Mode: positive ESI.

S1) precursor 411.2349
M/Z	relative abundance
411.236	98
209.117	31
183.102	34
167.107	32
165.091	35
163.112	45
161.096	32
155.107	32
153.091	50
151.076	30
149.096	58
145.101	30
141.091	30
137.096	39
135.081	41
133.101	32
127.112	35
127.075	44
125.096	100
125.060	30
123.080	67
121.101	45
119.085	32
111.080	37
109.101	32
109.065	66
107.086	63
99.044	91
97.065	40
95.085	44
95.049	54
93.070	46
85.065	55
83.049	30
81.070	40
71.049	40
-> Tentative composition C22H35O7+. This ion alone may not settle the call. tR 2.5 min.
Fragment ions: 71.049: C4H7O+; 81.070: C6H9+; 83.049: C5H7O+; 85.065: C5H9O+; 93.070: C7H9+; 95.049: C6H7O+; 95.085: C7H11+; 97.065: C6H9O+; 99.044: C5H7O2+; 107.086: C8H11+; 109.065: C7H9O+; 109.101: C8H13+; 111.080: C7H11O+; 119.085: C9H11+; 125.060: C7H9O2+; 127.075: C7H11O2+; 127.112: C8H15O+; 137.096: C9H13O+; 141.091: C8H13O2+; 145.101: C11H13+; 151.076: C9H11O2+; 153.091: C9H13O2+; 155.107: C9H15O2+; 161.096: C11H13O+; 163.112: C11H15O+; 165.091: C10H13O2+; 167.107: C10H15O2+; 183.102: C10H15O3+; 209.117: C12H17O3+; 411.236: precursor

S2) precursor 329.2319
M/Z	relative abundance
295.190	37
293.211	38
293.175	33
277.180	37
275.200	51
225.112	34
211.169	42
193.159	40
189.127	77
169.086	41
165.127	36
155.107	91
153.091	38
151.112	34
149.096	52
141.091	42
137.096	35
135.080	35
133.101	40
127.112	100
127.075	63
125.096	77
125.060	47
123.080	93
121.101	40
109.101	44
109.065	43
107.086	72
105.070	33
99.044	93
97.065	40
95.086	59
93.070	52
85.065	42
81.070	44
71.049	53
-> C18H33O5+; most likely C18H32O5 as [M+H]+. No structure assigned. tR 2.5 min.
Fragment ions: 71.049: C4H7O+; 81.070: C6H9+; 85.065: C5H9O+; 93.070: C7H9+; 95.086: C7H11+; 97.065: C6H9O+; 99.044: C5H7O2+; 105.070: C8H9+; 107.086: C8H11+; 109.065: C7H9O+; 109.101: C8H13+; 125.060: C7H9O2+; 127.075: C7H11O2+; 127.112: C8H15O+; 137.096: C9H13O+; 141.091: C8H13O2+; 151.112: C10H15O+; 153.091: C9H13O2+; 155.107: C9H15O2+; 165.127: C11H17O+; 169.086: C9H13O3+; 193.159: C13H21O+; 211.169: C13H23O2+; 275.200: C18H27O2+; 277.180: C17H25O3+; 293.211: C18H29O3+; 295.190: C17H27O4+

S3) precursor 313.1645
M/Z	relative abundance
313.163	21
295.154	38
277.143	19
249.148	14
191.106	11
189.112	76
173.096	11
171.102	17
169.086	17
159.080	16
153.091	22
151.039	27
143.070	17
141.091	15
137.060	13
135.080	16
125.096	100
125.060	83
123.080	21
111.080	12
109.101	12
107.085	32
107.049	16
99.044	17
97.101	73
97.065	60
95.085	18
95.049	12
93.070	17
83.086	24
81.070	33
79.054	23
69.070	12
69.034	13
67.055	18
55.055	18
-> Tentative composition C16H25O6+. tR 2.6 min.
Fragment ions: 55.055: C4H7+; 67.055: C5H7+; 69.034: C4H5O+; 69.070: C5H9+; 79.054: C6H7+; 81.070: C6H9+; 83.086: C6H11+; 93.070: C7H9+; 95.049: C6H7O+; 95.085: C7H11+; 97.065: C6H9O+; 97.101: C7H13+; 99.044: C5H7O2+; 107.049: C7H7O+; 107.085: C8H11+; 109.101: C8H13+; 111.080: C7H11O+; 125.060: C7H9O2+; 137.060: C8H9O2+; 141.091: C8H13O2+; 143.070: C7H11O3+; 151.039: C8H7O3+; 153.091: C9H13O2+; 159.080: C11H11O+; 169.086: C9H13O3+; 171.102: C9H15O3+; 189.112: C9H17O4+; 191.106: C12H15O2+; 249.148: C15H21O3+; 277.143: C16H21O4+; 295.154: C16H23O5+; 313.163: precursor

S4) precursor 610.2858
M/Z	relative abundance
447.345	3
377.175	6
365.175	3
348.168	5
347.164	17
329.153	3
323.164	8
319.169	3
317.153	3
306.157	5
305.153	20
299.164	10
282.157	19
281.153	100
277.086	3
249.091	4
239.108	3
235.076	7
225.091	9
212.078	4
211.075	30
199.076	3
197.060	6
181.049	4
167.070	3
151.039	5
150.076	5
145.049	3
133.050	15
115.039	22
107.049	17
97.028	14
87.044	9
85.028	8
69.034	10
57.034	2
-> Tentatively Aceroside III, OCC1(O)COC(OCC2OC(OC3CCCCc4ccc(O)c(c4)Oc4ccc(cc4)CC3)C(O)C(O)C2O)C1O or a related isomer (C30H40O12, [M+NH4]+). tR 2.6 min.
Fragment ions: 69.034: C4H5O+; 85.028: C4H5O2+; 87.044: C4H7O2+; 97.028: C5H5O2+; 107.049: C7H7O+; 115.039: C5H7O3+; 133.050: C5H9O4+; 150.076: C5H12NO4+; 151.039: C8H7O3+; 197.060: C13H9O2+; 211.075: C14H11O2+; 225.091: C15H13O2+; 235.076: C16H11O2+; 281.153: C19H21O2+; 299.164: C19H23O3+; 305.153: C21H21O2+; 323.164: C21H23O3+
Candidates for C30H40O12 [M+NH4]+, with the chance of each: Aceroside III, OCC1(O)COC(OCC2OC(OC3CCCCc4ccc(O)c(c4)Oc4ccc(cc4)CC3)C(O)C(O)C2O)C1O 34%; OCC1(O)COC(OCC2OC(OC3CCCCc4ccc(O)c(c4)Oc4cccc(c4)CC3)C(O)C(O)C2O)C1O 13%; not listed 53%

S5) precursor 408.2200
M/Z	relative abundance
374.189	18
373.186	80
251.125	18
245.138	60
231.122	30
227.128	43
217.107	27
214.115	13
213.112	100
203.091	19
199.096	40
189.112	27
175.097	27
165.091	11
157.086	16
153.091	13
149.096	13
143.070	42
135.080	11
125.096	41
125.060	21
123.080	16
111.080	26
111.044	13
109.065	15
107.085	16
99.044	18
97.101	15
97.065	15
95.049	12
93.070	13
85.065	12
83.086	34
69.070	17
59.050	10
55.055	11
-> C18H34NO9+; most likely C18H30O9 as [M+NH4]+. No structure assigned. tR 2.6 min.
Fragment ions: 55.055: C4H7+; 59.050: C3H7O+; 69.070: C5H9+; 83.086: C6H11+; 85.065: C5H9O+; 93.070: C7H9+; 95.049: C6H7O+; 97.065: C6H9O+; 97.101: C7H13+; 99.044: C5H7O2+; 107.085: C8H11+; 109.065: C7H9O+; 111.044: C6H7O2+; 111.080: C7H11O+; 125.060: C7H9O2+; 143.070: C7H11O3+; 153.091: C9H13O2+; 157.086: C8H13O3+; 165.091: C10H13O2+; 175.097: C8H15O4+; 189.112: C9H17O4+; 199.096: C10H15O4+; 203.091: C9H15O5+; 213.112: C11H17O4+; 217.107: C10H17O5+; 227.128: C12H19O4+; 231.122: C11H19O5+; 245.138: C12H21O5+; 373.186: C18H29O8+

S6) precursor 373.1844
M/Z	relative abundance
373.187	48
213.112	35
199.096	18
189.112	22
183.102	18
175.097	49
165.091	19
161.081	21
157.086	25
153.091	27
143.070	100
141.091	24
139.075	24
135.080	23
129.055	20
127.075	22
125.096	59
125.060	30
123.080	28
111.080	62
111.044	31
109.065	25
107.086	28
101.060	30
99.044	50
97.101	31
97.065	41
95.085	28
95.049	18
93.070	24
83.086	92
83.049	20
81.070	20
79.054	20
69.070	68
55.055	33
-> Small ions: 107.086 C8H11+, 97.101 C7H13+, 95.085 C7H11+, 93.070 C7H9+, 83.086 C6H11+, 81.070 C6H9+, 79.054 C6H7+, 69.070 C5H9+, 55.055 C4H7+. Tentative formulas, best first: C18H29O8+ 0.41. tR 2.6 min.

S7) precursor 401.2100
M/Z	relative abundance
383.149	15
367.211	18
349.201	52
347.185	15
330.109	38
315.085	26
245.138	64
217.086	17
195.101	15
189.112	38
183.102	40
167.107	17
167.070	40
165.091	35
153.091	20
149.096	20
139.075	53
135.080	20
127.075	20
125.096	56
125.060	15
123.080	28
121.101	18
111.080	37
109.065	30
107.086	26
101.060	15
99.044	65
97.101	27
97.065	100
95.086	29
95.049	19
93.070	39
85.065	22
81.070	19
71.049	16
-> Small ions: 107.086 C8H11+, 97.101 C7H13+, 95.086 C7H11+, 93.070 C7H9+, 81.070 C6H9+. tR 2.6 min.

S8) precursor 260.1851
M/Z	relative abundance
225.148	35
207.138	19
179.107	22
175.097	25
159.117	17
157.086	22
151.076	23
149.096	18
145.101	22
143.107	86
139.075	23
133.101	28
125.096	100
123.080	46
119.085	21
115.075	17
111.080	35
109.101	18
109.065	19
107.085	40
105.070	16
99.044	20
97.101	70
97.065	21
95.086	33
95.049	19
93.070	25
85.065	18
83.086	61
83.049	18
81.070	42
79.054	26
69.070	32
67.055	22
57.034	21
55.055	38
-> C13H26NO4+; most likely C13H22O4 as [M+NH4]+. No structure assigned. tR 2.6 min.
Fragment ions: 55.055: C4H7+; 57.034: C3H5O+; 67.055: C5H7+; 69.070: C5H9+; 79.054: C6H7+; 81.070: C6H9+; 83.049: C5H7O+; 83.086: C6H11+; 85.065: C5H9O+; 93.070: C7H9+; 95.049: C6H7O+; 95.086: C7H11+; 97.065: C6H9O+; 97.101: C7H13+; 99.044: C5H7O2+; 105.070: C8H9+; 107.085: C8H11+; 109.065: C7H9O+; 109.101: C8H13+; 111.080: C7H11O+; 115.075: C6H11O2+; 119.085: C9H11+; 139.075: C8H11O2+; 143.107: C8H15O2+; 145.101: C11H13+; 157.086: C8H13O3+; 159.117: C12H15+; 175.097: C8H15O4+; 179.107: C11H15O2+; 207.138: C13H19O2+; 225.148: C13H21O3+

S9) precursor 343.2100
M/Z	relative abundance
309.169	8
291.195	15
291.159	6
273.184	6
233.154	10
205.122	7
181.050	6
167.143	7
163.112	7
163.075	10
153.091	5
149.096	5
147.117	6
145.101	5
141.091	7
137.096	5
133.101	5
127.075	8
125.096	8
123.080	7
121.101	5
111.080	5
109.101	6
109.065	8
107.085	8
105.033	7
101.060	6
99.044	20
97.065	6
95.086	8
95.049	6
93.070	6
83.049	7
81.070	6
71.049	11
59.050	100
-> Tentative composition C18H31O6+. tR 2.6 min.
Fragment ions: 59.050: C3H7O+; 71.049: C4H7O+; 81.070: C6H9+; 83.049: C5H7O+; 93.070: C7H9+; 95.049: C6H7O+; 95.086: C7H11+; 97.065: C6H9O+; 99.044: C5H7O2+; 101.060: C5H9O2+; 105.033: C7H5O+; 107.085: C8H11+; 109.065: C7H9O+; 109.101: C8H13+; 111.080: C7H11O+; 127.075: C7H11O2+; 137.096: C9H13O+; 141.091: C8H13O2+; 145.101: C11H13+; 147.117: C11H15+; 153.091: C9H13O2+; 163.075: C10H11O2+; 163.112: C11H15O+; 167.143: C11H19O+; 181.050: C9H9O4+; 233.154: C15H21O2+; 291.159: C17H23O4+; 309.169: C17H25O5+

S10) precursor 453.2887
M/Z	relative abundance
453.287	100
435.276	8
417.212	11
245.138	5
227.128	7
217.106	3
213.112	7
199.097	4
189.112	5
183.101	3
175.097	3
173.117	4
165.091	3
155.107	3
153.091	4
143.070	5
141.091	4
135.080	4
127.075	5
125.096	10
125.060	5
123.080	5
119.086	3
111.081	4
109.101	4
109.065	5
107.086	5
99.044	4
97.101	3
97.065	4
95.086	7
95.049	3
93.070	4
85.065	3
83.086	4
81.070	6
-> Tentative composition C25H41O7+. This scan alone may not settle the call. tR 2.6 min.
Fragment ions: 81.070: C6H9+; 83.086: C6H11+; 85.065: C5H9O+; 93.070: C7H9+; 95.049: C6H7O+; 95.086: C7H11+; 97.065: C6H9O+; 97.101: C7H13+; 99.044: C5H7O2+; 107.086: C8H11+; 109.065: C7H9O+; 109.101: C8H13+; 111.081: C7H11O+; 119.086: C9H11+; 125.060: C7H9O2+; 127.075: C7H11O2+; 141.091: C8H13O2+; 143.070: C7H11O3+; 153.091: C9H13O2+; 155.107: C9H15O2+; 165.091: C10H13O2+; 173.117: C9H17O3+; 175.097: C8H15O4+; 183.101: C10H15O3+; 189.112: C9H17O4+; 199.097: C10H15O4+; 213.112: C11H17O4+; 217.106: C10H17O5+; 227.128: C12H19O4+; 245.138: C12H21O5+; 435.276: C25H39O6+; 453.287: precursor

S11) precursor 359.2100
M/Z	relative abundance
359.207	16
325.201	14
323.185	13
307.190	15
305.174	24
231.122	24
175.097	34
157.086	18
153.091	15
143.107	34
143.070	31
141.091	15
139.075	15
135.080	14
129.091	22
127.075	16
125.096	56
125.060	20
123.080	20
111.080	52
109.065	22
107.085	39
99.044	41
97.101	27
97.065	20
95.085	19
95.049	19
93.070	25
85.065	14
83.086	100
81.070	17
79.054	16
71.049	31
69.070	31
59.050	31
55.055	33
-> C18H31O7+; most likely C18H30O7 as [M+H]+. No structure assigned. tR 2.6 min.
Fragment ions: 55.055: C4H7+; 59.050: C3H7O+; 69.070: C5H9+; 71.049: C4H7O+; 79.054: C6H7+; 81.070: C6H9+; 83.086: C6H11+; 85.065: C5H9O+; 93.070: C7H9+; 95.049: C6H7O+; 95.085: C7H11+; 97.065: C6H9O+; 97.101: C7H13+; 99.044: C5H7O2+; 107.085: C8H11+; 109.065: C7H9O+; 111.080: C7H11O+; 125.060: C7H9O2+; 127.075: C7H11O2+; 129.091: C7H13O2+; 139.075: C8H11O2+; 141.091: C8H13O2+; 143.070: C7H11O3+; 143.107: C8H15O2+; 153.091: C9H13O2+; 157.086: C8H13O3+; 175.097: C8H15O4+; 231.122: C11H19O5+; 305.174: C18H25O4+; 323.185: C18H27O5+; 359.207: precursor

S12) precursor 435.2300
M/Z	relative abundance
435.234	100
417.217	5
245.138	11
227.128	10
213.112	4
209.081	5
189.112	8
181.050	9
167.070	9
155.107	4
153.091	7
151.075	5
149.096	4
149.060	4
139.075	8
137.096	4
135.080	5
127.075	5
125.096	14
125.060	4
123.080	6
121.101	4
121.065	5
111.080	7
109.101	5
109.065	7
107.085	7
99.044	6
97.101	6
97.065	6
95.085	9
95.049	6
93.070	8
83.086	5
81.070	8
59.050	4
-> Tentative composition C26H36KO3+. This ion alone may not settle the call. tR 2.6 min.
Fragment ions: 59.050: C3H7O+; 81.070: C6H9+; 83.086: C6H11+; 93.070: C7H9+; 95.049: C6H7O+; 95.085: C7H11+; 97.065: C6H9O+; 97.101: C7H13+; 99.044: C5H7O2+; 107.085: C8H11+; 109.065: C7H9O+; 109.101: C8H13+; 111.080: C7H11O+; 121.065: C8H9O+; 125.060: C7H9O2+; 127.075: C7H11O2+; 137.096: C9H13O+; 139.075: C8H11O2+; 149.060: C9H9O2+; 151.075: C9H11O2+; 153.091: C9H13O2+; 155.107: C9H15O2+; 167.070: C9H11O3+; 417.217: C26H34KO2+; 435.234: precursor

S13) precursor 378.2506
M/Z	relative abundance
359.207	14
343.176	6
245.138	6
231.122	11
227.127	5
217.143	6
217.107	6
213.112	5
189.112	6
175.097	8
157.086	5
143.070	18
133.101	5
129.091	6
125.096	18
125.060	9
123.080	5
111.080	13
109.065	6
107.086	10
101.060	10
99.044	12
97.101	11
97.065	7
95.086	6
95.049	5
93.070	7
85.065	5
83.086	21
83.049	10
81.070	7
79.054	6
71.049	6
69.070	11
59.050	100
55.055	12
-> C18H36NO7+; most likely C18H32O7 as [M+NH4]+. No structure assigned. tR 2.6 min.
Fragment ions: 55.055: C4H7+; 59.050: C3H7O+; 69.070: C5H9+; 71.049: C4H7O+; 79.054: C6H7+; 81.070: C6H9+; 83.049: C5H7O+; 83.086: C6H11+; 85.065: C5H9O+; 93.070: C7H9+; 95.049: C6H7O+; 95.086: C7H11+; 97.065: C6H9O+; 97.101: C7H13+; 99.044: C5H7O2+; 101.060: C5H9O2+; 107.086: C8H11+; 109.065: C7H9O+; 111.080: C7H11O+; 125.060: C7H9O2+; 129.091: C7H13O2+; 143.070: C7H11O3+; 157.086: C8H13O3+; 175.097: C8H15O4+; 189.112: C9H17O4+; 217.107: C10H17O5+; 217.143: C11H21O4+; 231.122: C11H19O5+; 245.138: C12H21O5+

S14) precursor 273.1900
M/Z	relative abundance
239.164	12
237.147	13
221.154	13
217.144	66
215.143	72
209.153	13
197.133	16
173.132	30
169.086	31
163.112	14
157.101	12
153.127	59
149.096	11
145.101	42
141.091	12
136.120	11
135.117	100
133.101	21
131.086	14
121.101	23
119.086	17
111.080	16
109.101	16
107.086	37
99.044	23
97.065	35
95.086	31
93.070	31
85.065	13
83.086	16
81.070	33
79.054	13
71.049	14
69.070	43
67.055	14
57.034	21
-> Small ions: 109.101 C8H13+, 95.086 C7H11+, 83.086 C6H11+, 81.070 C6H9+, 69.070 C5H9+, 67.055 C5H7+, 57.034 C3H5O+. tR 2.6 min.

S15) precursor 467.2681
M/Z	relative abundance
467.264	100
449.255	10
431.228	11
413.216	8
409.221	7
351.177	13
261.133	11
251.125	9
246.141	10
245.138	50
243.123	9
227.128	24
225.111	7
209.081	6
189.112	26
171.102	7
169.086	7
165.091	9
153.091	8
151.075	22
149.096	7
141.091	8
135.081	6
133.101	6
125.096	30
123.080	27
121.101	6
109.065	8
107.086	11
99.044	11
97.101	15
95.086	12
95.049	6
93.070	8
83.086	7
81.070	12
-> Precursor loses H2O to 449.255. Small ions: 107.086 C8H11+, 97.101 C7H13+, 95.086 C7H11+, 93.070 C7H9+, 83.086 C6H11+, 81.070 C6H9+. tR 2.6 min.

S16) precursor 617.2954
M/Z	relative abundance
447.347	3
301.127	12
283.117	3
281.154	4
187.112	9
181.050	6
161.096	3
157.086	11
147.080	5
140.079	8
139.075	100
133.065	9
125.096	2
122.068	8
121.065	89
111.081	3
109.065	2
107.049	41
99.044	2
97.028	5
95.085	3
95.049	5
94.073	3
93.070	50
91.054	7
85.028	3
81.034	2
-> Tentative composition C33H45O11+. tR 2.6 min.
Fragment ions: 91.054: C7H7+; 93.070: C7H9+; 95.049: C6H7O+; 97.028: C5H5O2+; 107.049: C7H7O+; 121.065: C8H9O+; 133.065: C9H9O+; 139.075: C8H11O2+; 147.080: C10H11O+; 157.086: C8H13O3+; 181.050: C9H9O4+; 187.112: C13H15O+; 281.154: C19H21O2+; 301.127: C14H21O7+

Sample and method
Organism or sample type: Homo sapiens
Mass spectrometer: Q Exactive
Method: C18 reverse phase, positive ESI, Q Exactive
Material: oral cavity swab
Time: day 3
Extract: ethanol-water (9:1)
Accession: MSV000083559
